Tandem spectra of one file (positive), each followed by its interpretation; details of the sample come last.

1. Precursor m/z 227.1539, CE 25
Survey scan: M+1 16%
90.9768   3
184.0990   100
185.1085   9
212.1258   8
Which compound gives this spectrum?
Formula candidates: C15H19N2+ (54% of fragment height). The first would be C15H18N2 as [M+H]+. Retention time: 64 s.

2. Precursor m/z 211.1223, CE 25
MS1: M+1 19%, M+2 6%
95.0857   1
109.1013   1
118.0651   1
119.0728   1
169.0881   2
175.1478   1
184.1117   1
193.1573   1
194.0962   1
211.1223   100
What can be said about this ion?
C14H15N2+; most likely C14H14N2 as [M+H]+. No structure assigned. Retention time: 60 s.
Ranked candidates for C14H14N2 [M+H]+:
4-[(E)-2-(4-aminophenyl)ethenyl]aniline, Nc1ccc(C=Cc2ccc(N)cc2)cc1 (0.15)
4-(ethylideneamino)-N-phenylaniline, CC=Nc1ccc(Nc2ccccc2)cc1 (0.05)
something else (0.80)
Fragment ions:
95.0857 = C7H11+
118.0651 = C8H8N+
119.0728 = C8H9N+•
169.0881 = C12H11N+•
184.1117 = C13H14N+
194.0962 = C14H12N+
211.1223 = C14H15N2+ (precursor)

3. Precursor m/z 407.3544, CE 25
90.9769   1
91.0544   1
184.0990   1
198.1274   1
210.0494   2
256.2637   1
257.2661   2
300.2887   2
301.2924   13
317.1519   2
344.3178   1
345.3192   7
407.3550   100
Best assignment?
Best ion formula, uncertain: C22H48NO5+. What was isolated is the M+1 isotope of that ion. Retention time: 69 s.

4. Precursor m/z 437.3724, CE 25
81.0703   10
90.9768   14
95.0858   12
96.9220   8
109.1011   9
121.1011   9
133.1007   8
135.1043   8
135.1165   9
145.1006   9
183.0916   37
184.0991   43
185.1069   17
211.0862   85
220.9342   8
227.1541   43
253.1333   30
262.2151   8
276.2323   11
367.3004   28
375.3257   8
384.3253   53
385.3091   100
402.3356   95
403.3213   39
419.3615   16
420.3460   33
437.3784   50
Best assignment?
Precursor loses NH3 to 420.3460, H2O + NH3 to 402.3356. Formula candidates: C26H49N2O3+ (60% of fragment height). The first would be C26H48N2O3 as [M+H]+. Under C26H49N2O3+: peaks explained: 402.3356 C26H44NO2+, 384.3253 C26H42NO+, 375.3257 C25H43O2+, 276.2323 C18H30NO+, 227.1541 C15H19N2+, 185.1069 C12H13N2+, 145.1006 C11H13+, 135.1165 C10H15+, 133.1007 C10H13+, 121.1011 C9H13+, 109.1011 C8H13+, 95.0858 C7H11+, 81.0703 C6H9+. Retention time: 74 s.

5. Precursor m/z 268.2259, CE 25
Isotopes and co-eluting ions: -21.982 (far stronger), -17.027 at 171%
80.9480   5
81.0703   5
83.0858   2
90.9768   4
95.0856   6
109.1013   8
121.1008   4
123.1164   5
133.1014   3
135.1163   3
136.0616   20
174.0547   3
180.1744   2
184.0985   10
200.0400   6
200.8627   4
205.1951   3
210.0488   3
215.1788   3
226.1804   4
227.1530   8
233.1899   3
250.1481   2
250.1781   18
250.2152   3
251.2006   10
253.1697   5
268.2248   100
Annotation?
Precursor loses NH3 to 251.2006, H2O to 250.2152, H2O + NH3 to 233.1899, C3H6 to 226.1804. Low-mass fragments fit 121.1008 C9H13+, 109.1013 C8H13+, 95.0856 C7H11+, 83.0858 C6H11+, 81.0703 C6H9+. Retention time: 62 s.

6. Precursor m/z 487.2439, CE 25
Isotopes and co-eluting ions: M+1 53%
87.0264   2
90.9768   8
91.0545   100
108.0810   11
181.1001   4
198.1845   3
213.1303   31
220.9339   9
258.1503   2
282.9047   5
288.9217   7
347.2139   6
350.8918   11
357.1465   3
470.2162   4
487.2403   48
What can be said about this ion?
Best ion formula, uncertain: C26H40KO6+. Another ion of the same compound would help confirm this. Retention time: 76 s.
Fragment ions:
91.0545 = C7H7+
347.2139 = C23H32K+
487.2403 = C26H40KO6+ (precursor)

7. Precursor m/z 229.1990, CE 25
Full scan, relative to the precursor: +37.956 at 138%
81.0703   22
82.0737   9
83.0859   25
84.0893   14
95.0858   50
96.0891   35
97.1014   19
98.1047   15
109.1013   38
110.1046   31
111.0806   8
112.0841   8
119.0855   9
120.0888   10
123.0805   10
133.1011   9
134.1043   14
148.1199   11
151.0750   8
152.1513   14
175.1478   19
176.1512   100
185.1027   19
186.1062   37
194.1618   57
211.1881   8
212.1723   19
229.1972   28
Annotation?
Composition C13H26NO2+; not identified further. What was isolated is the M+1 isotope of that ion. Retention time: 59 s.

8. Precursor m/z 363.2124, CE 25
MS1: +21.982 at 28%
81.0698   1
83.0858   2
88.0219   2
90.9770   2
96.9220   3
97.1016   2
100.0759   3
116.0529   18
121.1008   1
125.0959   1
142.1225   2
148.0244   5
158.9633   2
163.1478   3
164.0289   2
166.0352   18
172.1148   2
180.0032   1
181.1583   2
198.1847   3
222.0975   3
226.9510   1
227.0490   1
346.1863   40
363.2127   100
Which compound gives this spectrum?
Precursor loses NH3 to 346.1863. Low-mass fragments fit 163.1478 C12H19+, 142.1225 C8H16NO+, 100.0759 C5H10NO+. Formula candidates: C17H35N2O2S2+ (76% of fragment height). Retention time: 59 s.

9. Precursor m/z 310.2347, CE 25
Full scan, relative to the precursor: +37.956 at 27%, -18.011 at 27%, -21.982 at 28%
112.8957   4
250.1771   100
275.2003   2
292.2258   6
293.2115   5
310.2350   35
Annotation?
Best ion formula, uncertain: C16H33NNaO3+. Another ion of the same compound would help confirm this. Retention time: 62 s.
Fragment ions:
250.1771 = C13H25NNaO2+
292.2258 = C16H31NNaO2+
310.2350 = C16H33NNaO3+ (precursor)

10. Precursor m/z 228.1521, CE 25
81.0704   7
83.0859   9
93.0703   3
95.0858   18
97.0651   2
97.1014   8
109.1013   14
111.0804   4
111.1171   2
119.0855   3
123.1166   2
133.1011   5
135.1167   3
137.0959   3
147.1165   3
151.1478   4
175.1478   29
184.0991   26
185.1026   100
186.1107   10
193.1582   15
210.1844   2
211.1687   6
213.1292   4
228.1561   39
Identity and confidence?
Low-mass fragments fit 109.1013 C8H13+, 97.1014 C7H13+, 95.0858 C7H11+, 83.0859 C6H11+, 81.0704 C6H9+. The spectrum may be mixed. Retention time: 63 s.

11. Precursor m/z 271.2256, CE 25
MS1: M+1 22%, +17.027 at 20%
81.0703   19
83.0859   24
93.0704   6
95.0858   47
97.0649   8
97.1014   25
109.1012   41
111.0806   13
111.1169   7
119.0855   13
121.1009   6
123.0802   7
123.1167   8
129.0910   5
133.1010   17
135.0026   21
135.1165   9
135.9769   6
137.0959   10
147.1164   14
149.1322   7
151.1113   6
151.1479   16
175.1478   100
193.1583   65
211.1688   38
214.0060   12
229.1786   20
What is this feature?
C16H31O3+; most likely C16H30O3 as [M+H]+. No structure assigned. Retention time: 60 s.
Fragment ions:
81.0703 = C6H9+
83.0859 = C6H11+
93.0704 = C7H9+
95.0858 = C7H11+
97.0649 = C6H9O+
97.1014 = C7H13+
109.1012 = C8H13+
111.0806 = C7H11O+
111.1169 = C8H15+
119.0855 = C9H11+
121.1009 = C9H13+
123.0802 = C8H11O+
123.1167 = C9H15+
129.0910 = C7H13O2+
133.1010 = C10H13+
135.1165 = C10H15+
137.0959 = C9H13O+
147.1164 = C11H15+
149.1322 = C11H17+
151.1479 = C11H19+
175.1478 = C13H19+
193.1583 = C13H21O+
211.1688 = C13H23O2+

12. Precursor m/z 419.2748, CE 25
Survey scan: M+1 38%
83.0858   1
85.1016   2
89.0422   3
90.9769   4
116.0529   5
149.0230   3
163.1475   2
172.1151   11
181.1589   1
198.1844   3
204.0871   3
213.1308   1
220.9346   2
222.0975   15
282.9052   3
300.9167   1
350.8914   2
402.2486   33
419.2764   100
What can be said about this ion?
Precursor loses NH3 to 402.2486. Low-mass fragments fit 149.0230 C8H5O3+, 85.1016 C6H13+. Retention time: 75 s.

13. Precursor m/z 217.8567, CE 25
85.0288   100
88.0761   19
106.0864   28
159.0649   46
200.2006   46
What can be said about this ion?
Unassigned. The spectrum may be mixed. Retention time: 59 s.

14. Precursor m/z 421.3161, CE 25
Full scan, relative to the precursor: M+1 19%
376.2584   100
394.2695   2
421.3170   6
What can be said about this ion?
Best ion formula, uncertain: C23H41N4O3+. Retention time: 61 s.

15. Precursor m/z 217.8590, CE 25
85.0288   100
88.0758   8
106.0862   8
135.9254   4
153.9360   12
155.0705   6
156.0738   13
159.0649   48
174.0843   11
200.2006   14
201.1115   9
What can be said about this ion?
Not annotated. Retention time: 67 s.

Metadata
Organism or sample type: Homo sapiens
Mass spectrometer: ABI Sciex 6600 TripleTOF
Run details: genotype: circLARP2 knockout; material: Cultured cells; strain: PLC/PRF/5 (PLC) hepatocellular carcinoma cell line; chromatography: HILIC; ACQUITY UPLC BEH Amide (100 x 2.1mm,1.7um)
Title: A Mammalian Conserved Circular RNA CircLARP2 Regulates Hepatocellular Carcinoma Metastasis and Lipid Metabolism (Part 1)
